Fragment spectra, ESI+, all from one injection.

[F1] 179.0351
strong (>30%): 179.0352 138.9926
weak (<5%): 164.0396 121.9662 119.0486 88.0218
Reads as iron adduct ion (FeC3H13N3O2+). Estimated probability 0.83. Observed at 0.5 min.

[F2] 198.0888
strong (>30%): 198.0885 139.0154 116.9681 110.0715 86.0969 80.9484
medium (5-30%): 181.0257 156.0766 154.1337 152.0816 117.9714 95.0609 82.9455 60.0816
Best ion formula, uncertain: C8H17KNO2+. This ion alone may not settle the call. Observed at 1.6 min.

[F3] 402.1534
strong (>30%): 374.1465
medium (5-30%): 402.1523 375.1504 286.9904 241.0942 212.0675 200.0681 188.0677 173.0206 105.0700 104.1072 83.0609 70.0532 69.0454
Small ions: 105.0700 C8H9+, 104.1072 C5H14NO+, 83.0609 C4H7N2+. No formula scored well. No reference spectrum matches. Observed at 1.6 min.

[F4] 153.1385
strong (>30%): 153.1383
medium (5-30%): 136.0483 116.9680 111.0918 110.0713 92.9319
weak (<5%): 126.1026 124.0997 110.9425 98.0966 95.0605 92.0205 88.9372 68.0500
Ion formula C9H17N2+; adduct and structure open. Observed at 1.6 min.

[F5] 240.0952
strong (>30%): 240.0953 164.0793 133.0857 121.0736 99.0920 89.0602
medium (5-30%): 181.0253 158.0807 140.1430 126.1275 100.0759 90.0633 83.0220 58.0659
Small ions: 100.0759 C5H10NO+, 99.0920 C5H11N2+, 89.0602 C4H9O2+. Commonly read as 89.0602 (polyethylene glycol unit), though other structures fit. No formula scored well. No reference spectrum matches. Observed at 1.7 min.

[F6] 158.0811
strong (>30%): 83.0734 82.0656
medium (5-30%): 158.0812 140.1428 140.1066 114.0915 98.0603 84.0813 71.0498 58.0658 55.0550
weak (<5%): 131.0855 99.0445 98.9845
Best ion formula, uncertain: C7H12NO3+. Estimated probability 0.89. Observed at 1.8 min.
Peak assignments: m/z 55.0550 C4H7+; m/z 58.0658 C3H8N+; m/z 71.0498 C4H7O+ (loss of C3H5NO2); m/z 82.0656 C5H8N+ (loss of C2H4O3); m/z 84.0813 C5H10N+ (loss of C2H2O3); m/z 98.0603 C5H8NO+ (loss of C2H4O2); m/z 99.0445 C5H7O2+ (loss of C2H5NO); m/z 114.0915 C6H12NO+ (loss of CO2); m/z 158.0812 C7H12NO3+ precursor
Structure candidates for C7H11NO3 [M+H]+, most likely first: 2-methoxyimino-3-methylpent-3-enoic acid, CC=C(C)C(=NOC)C(=O)O: 0.06; (cyclopentylideneamino) methyl carbonate, COC(=O)ON=C1CCCC1: 0.05; none of these: 0.89

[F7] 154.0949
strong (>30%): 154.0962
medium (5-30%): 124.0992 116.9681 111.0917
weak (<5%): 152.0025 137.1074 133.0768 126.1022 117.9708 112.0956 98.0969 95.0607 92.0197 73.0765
Small ions: 73.0765 C3H9N2+. No formula scored well. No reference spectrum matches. Observed at 0.8 min.

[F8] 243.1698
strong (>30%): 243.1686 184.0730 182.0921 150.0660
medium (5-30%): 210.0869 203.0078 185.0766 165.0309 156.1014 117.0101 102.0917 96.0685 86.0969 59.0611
Small ions: 102.0917 C5H12NO+, 86.0969 C5H12N+. No formula scored well. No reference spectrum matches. Observed at 1.8 min.

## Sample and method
Source: Homo sapiens
Mass spectrometer: Q-Exactive MS
Study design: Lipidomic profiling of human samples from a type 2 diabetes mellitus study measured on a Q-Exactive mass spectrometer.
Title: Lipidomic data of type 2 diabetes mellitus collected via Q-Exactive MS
